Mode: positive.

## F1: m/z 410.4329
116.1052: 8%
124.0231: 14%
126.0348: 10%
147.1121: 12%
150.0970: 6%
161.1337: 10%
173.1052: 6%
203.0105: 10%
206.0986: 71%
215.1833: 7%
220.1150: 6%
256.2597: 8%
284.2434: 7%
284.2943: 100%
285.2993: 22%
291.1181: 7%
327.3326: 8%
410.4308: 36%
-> Ion C27H56NO+, likely [M+H]+ of C27H55NO; structure open. RT 581 s.

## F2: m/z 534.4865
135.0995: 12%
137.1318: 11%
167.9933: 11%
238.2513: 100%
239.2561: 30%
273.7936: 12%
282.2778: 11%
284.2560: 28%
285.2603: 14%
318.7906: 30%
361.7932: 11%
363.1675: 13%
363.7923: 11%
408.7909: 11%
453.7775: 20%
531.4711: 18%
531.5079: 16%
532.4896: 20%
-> Tentative composition C34H64NO3+. Some main peaks are unassigned, so the spectrum may be mixed. RT 583 s.

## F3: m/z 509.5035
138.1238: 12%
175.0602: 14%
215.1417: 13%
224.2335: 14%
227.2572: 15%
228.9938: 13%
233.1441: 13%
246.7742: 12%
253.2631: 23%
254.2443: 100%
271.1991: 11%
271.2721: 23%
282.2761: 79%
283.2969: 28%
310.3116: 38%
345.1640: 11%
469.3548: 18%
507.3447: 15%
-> Ion formula C32H65N2O2+; adduct and structure open. This scan alone may not settle the call. Some main peaks are unassigned, so the spectrum may be mixed. RT 583 s.

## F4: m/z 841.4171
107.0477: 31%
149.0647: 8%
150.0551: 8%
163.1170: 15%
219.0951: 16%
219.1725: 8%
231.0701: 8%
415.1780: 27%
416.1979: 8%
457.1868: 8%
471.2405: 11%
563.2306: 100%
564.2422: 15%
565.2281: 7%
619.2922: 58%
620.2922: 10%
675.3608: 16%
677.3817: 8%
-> Tentative composition C49H61O12+. This scan alone may not settle the call. RT 587 s.
Structure candidates for C49H60O12 [M+H]+, most likely first: CC(C)(C)c1cc(CCC(=O)OCC(COC(=O)CCc2ccc(O)cc2)(COC(=O)CCc2ccc(O)cc2)COC(=O)CCc2ccc(O)cc2)cc(C(C)(C)C)c1O, p=0.14; none of these, p=0.86
Fragment ions: 677.3817 = C44H53O6+; 619.2922 = C36H43O9+; 565.2281 = C28H37O12+; 563.2306 = C32H35O9+; 457.1868 = C25H29O8+; 415.1780 = C23H27O7+; 231.0701 = C6H15O9+

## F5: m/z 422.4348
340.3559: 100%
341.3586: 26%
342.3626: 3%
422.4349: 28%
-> [M+H]+ of C28H55NO; probably N-cyclohexyldocosanamide, CCCCCCCCCCCCCCCCCCCCCC(=O)NC1CCCCC1 or a near isomer. Likely class: Fatty Acyls. RT 594 s.
Structure candidates for C28H55NO [M+H]+, most likely first: N-cyclohexyldocosanamide, CCCCCCCCCCCCCCCCCCCCCC(=O)NC1CCCCC1, p=0.74; none of these, p=0.26
Fragment ions: 422.4349 = C28H56NO+ (precursor); 340.3559 = C22H46NO+ (loss of C6H10)

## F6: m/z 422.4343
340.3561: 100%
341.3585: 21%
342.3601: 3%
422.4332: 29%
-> [M+H]+ of C28H55NO; probably N-cyclohexyldocosanamide, CCCCCCCCCCCCCCCCCCCCCC(=O)NC1CCCCC1 or a near isomer. RT 596 s.
Structure candidates for C28H55NO [M+H]+, most likely first: N-cyclohexyldocosanamide, CCCCCCCCCCCCCCCCCCCCCC(=O)NC1CCCCC1, p=0.73; none of these, p=0.27
Fragment ions: 422.4332 = C28H56NO+ (precursor); 340.3561 = C22H46NO+ (loss of C6H10)

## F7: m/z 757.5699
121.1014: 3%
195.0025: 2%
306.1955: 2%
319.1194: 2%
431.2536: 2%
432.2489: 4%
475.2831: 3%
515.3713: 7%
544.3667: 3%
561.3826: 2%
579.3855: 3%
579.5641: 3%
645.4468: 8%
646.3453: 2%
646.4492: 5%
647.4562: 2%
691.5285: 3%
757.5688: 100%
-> Low-mass fragments fit 121.1014 C9H13+. RT 603 s.

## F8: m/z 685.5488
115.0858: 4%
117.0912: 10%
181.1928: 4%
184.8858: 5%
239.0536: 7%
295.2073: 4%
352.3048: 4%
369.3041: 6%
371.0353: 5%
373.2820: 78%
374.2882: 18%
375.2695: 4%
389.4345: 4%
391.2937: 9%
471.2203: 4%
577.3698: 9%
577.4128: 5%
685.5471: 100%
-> Tentative composition C40H74N2NaO5+. RT 607 s.
Structure candidates for C40H74N2O5 [M+Na]+, most likely first: Cepaciamide A, CCCCCCCCCCCCCC(CC(=O)NC1CCCNC1=O)OC(=O)C(O)CCC1CC1CCCCCCCCCCCC, p=0.19; CCCCCCCCCCCCCC(CC(=O)NC1CCCNC1=O)OC(=O)C(O)CCCCCCCCC1CC1CCCCCC, p=0.07; none of these, p=0.74
Fragment ions: 685.5471 = C40H74N2NaO5+ (precursor); 375.2695 = C27H35O+; 373.2820 = C21H38N2NaO2+; 295.2073 = C21H27O+; 117.0912 = C6H13O2+; 115.0858 = C5H11N2O+

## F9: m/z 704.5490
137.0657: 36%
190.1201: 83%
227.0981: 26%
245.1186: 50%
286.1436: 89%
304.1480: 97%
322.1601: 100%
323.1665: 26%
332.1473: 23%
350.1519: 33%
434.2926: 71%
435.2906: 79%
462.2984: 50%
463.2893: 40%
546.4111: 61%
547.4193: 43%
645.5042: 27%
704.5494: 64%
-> Tentative composition C42H74NO7+. This scan alone may not settle the call. RT 611 s.

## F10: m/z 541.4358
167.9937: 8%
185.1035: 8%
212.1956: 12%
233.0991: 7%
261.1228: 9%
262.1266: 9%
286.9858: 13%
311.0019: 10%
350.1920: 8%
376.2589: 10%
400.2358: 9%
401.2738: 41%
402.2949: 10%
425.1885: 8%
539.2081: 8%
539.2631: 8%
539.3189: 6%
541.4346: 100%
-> Tentative composition C30H63NaO4P+. This ion alone may not settle the call. RT 612 s.

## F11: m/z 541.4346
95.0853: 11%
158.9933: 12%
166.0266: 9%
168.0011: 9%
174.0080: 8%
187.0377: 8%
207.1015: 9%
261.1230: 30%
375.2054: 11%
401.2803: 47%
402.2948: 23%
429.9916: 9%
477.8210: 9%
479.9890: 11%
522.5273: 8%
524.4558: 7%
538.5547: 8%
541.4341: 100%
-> Tentative composition C30H63NaO4P+. This ion alone may not settle the call. RT 613 s.

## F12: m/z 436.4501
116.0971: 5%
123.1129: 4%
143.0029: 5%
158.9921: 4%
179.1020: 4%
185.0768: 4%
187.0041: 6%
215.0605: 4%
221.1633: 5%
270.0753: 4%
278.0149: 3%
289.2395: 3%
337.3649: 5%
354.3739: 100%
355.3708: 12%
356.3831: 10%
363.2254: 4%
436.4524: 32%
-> Ion formula C29H58NO+; adduct and structure open. This scan alone may not settle the call. RT 614 s.
Structure candidates for C29H57NO [M+H]+, most likely first: N-cyclohexyl-N-methyldocosanamide, CCCCCCCCCCCCCCCCCCCCCC(=O)N(C)C1CCCCC1, p=0.11; CCCCCCCCCCCCCCCCCCCCCCC(=O)NC1CCCCC1 (in silico), p=0.07; none of these, p=0.82
Fragment ions: 436.4524 = C29H58NO+ (precursor); 354.3739 = C23H48NO+ (loss of C6H10)

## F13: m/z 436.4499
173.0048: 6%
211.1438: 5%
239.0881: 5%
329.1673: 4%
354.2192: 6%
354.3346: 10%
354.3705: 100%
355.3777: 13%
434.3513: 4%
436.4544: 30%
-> Tentative composition C29H58NO+. This scan alone may not settle the call. RT 616 s.

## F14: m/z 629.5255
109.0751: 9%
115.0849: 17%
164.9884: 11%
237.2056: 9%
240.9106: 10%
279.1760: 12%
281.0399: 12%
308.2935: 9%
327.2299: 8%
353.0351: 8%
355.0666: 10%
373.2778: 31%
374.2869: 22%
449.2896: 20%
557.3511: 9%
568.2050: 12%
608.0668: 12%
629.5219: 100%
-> Tentative composition C37H70N2NaO4+. This ion alone may not settle the call. RT 618 s.

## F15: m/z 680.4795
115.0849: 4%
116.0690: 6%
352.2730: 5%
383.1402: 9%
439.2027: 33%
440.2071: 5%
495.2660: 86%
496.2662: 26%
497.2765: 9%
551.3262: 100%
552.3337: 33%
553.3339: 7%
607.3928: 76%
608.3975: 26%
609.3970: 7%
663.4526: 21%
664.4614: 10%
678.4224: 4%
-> [M+NH4]+ of C42H63O4P, probably Tris(2,4-di-tert-butylphenyl)phosphate, CC(C)(C)c1ccc(OP(=O)(Oc2ccc(C(C)(C)C)cc2C(C)(C)C)Oc2ccc(C(C)(C)C)cc2C(C)(C)C)c(C(C)(C)C)c1. Likely class: Organic phosphoric acids and derivatives. RT 621 s.
Structure candidates for C42H63O4P [M+NH4]+, most likely first: Tris(2,4-di-tert-butylphenyl)phosphate, CC(C)(C)c1ccc(OP(=O)(Oc2ccc(C(C)(C)C)cc2C(C)(C)C)Oc2ccc(C(C)(C)C)cc2C(C)(C)C)c(C(C)(C)C)c1, p=0.79; none of these, p=0.21
Fragment ions: 663.4526 = C42H64O4P+ (loss of NH3); 607.3928 = C38H56O4P+ (loss of C4H11N); 552.3337 = C34H49O4P+•; 551.3262 = C34H48O4P+; 495.2660 = C30H40O4P+; 439.2027 = C26H32O4P+; 383.1402 = C22H24O4P+

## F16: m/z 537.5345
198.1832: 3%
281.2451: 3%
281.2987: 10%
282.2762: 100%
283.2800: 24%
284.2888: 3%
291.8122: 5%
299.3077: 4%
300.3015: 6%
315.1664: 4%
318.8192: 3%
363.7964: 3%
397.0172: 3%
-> Ion formula C34H69N2O2+; adduct and structure open. This scan alone may not settle the call. Some main peaks are unassigned, so the spectrum may be mixed. RT 626 s.

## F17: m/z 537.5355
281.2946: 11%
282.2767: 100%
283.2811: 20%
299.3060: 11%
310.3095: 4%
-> Ion formula C34H69N2O2+; adduct and structure open. This scan alone may not settle the call. RT 627 s.

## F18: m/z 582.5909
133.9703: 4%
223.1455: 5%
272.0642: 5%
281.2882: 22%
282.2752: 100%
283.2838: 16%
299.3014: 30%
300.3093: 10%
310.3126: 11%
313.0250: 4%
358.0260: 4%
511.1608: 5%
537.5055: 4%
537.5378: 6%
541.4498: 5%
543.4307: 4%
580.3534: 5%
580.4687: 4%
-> Tentative composition C36H76N3O2+. This scan alone may not settle the call. Some main peaks are unassigned, so the spectrum may be mixed. RT 627 s.

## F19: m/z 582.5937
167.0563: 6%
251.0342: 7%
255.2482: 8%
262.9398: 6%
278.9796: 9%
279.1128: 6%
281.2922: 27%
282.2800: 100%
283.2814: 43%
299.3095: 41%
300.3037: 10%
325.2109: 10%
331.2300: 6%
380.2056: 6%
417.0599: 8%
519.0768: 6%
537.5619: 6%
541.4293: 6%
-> Tentative composition C36H76N3O2+. This scan alone may not settle the call. RT 629 s.

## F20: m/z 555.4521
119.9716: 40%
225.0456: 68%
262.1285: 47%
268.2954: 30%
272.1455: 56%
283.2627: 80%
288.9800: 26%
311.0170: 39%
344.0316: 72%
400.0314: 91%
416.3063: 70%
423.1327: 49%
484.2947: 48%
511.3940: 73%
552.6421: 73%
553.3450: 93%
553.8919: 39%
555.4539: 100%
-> Tentative composition C31H65NaO4P+. This scan alone may not settle the call. Some main peaks are unassigned, so the spectrum may be mixed. RT 631 s.

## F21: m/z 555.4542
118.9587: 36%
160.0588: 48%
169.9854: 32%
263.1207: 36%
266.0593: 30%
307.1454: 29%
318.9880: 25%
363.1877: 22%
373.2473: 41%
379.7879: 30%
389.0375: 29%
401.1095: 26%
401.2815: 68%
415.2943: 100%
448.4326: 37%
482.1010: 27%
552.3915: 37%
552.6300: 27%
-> Tentative composition C31H65NaO4P+. This scan alone may not settle the call. Some main peaks are unassigned, so the spectrum may be mixed. RT 632 s.

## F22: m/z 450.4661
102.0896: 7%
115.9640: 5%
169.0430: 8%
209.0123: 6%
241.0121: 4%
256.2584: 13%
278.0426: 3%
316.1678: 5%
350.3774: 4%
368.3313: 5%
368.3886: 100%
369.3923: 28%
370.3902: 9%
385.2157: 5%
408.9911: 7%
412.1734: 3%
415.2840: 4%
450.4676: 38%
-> Tentative composition C30H60NO+. This scan alone may not settle the call. RT 636 s.
Fragment ions: 450.4676 = C30H60NO+ (precursor); 368.3886 = C24H50NO+ (loss of C6H10); 350.3774 = C24H48N+

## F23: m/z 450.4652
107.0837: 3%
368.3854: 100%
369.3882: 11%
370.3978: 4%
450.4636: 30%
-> Tentative composition C30H60NO+. This scan alone may not settle the call. RT 638 s.

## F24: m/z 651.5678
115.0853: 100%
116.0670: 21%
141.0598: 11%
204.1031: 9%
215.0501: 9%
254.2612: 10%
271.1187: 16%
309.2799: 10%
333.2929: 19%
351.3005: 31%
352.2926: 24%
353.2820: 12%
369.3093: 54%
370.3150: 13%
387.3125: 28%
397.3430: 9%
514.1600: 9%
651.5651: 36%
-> No annotation. RT 643 s.

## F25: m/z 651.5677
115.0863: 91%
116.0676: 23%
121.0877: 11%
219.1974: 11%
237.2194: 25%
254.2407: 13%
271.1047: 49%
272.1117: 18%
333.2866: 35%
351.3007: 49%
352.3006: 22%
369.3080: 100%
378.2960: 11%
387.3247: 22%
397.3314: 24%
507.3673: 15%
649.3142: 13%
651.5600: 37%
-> Tentative composition C39H75N2O5+. RT 644 s.

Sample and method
Organism: Trachymyrmex septentrionalis fungus garden (with Leucoagaricus fungus)
Acquired on: maXis
Extract: dichloromethane-methanol 2:1
Setting: North Carolina (colony collection site)
Latitude and longitude as deposited: 34.39 N, 79.00 W
Material: fungus garden
Method: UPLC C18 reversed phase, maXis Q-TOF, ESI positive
Health: healthy
Study: Fungus-growing T. septentrionalis Gardens Extracts LC-MS/MS
MassIVE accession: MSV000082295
